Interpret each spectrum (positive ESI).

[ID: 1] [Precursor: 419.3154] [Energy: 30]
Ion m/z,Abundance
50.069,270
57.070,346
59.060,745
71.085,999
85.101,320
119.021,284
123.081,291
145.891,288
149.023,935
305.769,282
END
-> [M+H]+ of C26H42O4; best candidate, uncertain: Maxacalcitol, C=C1C(=CC=C2CCCC3(C)C2CCC3C(C)OCCC(C)(C)O)CC(O)CC1O. Class: Benzene and substituted derivatives. A better scan would help confirm this. Eluted at 6.7 min.
Structure candidates for C26H42O4 [M+H]+, most likely first: 0.52 Maxacalcitol, C=C1C(=CC=C2CCCC3(C)C2CCC3C(C)OCCC(C)(C)O)CC(O)CC1O | 0.04 Octyl decyl phthalate, CCCCCCCCCCOC(=O)c1ccccc1C(=O)OCCCCCCCC | 0.03 Diisononyl phthalate, CC(C)CCCCCCOC(=O)c1ccccc1C(=O)OCCCCCCC(C)C | 0.41 something else
Peaks: 149.023 C8H5O3+ | 85.101 C6H13+ | 71.085 C5H11+ | 57.070 C4H9+

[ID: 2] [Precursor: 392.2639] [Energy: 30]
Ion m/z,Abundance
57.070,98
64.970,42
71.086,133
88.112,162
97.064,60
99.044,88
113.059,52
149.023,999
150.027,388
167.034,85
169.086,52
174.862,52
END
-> Tentative composition C19H38NO7+. This ion alone may not settle the call. The spectrum may be mixed. Eluted at 6.7 min.
Peaks: 169.086 C9H13O3+ | 167.034 C8H7O4+ | 149.023 C8H5O3+ | 113.059 C6H9O2+ | 99.044 C5H7O2+ | 97.064 C6H9O+ | 88.112 C5H14N+ | 71.086 C5H11+ | 57.070 C4H9+

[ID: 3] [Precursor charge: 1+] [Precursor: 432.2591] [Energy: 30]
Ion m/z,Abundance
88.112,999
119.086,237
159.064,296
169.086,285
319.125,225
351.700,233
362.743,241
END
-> Fragments with one fitting formula: 119.086 C9H11+, 88.112 C5H14N+. No confident formula. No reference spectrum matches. The spectrum may be mixed. Eluted at 6.7 min.

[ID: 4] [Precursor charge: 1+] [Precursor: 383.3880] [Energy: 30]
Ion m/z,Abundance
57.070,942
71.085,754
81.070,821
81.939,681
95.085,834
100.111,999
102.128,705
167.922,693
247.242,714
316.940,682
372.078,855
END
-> The ion is C25H51O2+. A better scan would help confirm this. The spectrum may be mixed. Eluted at 6.7 min.

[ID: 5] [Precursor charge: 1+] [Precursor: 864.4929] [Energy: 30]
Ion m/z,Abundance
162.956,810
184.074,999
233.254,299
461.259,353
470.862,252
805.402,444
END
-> Probably PC 40:10, C48H76NO8P, as [M+K]+. This ion alone may not settle the call. Eluted at 6.7 min.
Peaks: 162.956 C2H5KO4P+

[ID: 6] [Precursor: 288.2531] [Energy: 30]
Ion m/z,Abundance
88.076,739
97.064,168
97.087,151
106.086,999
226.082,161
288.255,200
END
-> [M+H]+ of C16H33NO3; a weak lead is Lauryl diethanolamide, CCCCCCCCCCCC(=O)N(CCO)CCO or something close to it. Eluted at 6.7 min.
Structure candidates for C16H33NO3 [M+H]+, most likely first: 0.32 Lauryl diethanolamide, CCCCCCCCCCCC(=O)N(CCO)CCO | 0.68 something else
Peaks: 288.255 C16H34NO3+ (precursor) | 106.086 C4H12NO2+ | 97.064 C6H9O+ | 88.076 C4H10NO+

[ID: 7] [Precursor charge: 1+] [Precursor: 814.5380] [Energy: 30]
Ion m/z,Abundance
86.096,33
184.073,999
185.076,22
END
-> Tentative composition C47H77NO8P+. Eluted at 6.7 min.
Peaks: 184.073 C5H15NO4P+

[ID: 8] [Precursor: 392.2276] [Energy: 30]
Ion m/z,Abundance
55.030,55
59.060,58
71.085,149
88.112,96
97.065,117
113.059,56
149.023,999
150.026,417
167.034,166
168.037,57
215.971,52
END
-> Tentative composition C18H34NO8+. This spectrum alone may not be enough to confirm it. The spectrum may be mixed. Eluted at 6.7 min.
Peaks: 167.034 C8H7O4+ | 149.023 C8H5O3+ | 113.059 C6H9O2+ | 97.065 C6H9O+ | 88.112 C5H14N+ | 71.085 C5H11+

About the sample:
Source: Caenorhabditis elegans
Acquired on: Thermo Orbitrap ID-X Tribrid
This injection: method: positive mode lipidomics, C18; genotype: osm-8(dr170) ptr-23(dr180) double mutant; medium: NGM plates with OP50, 51 mM NaCl; material: whole worms (day 1 adults); time: day 1 adult; chromatography: Reversed phase; Thermo Accucore Vanquish C18+ UHPLC (100 x 2.1mm, 1.5um)
Data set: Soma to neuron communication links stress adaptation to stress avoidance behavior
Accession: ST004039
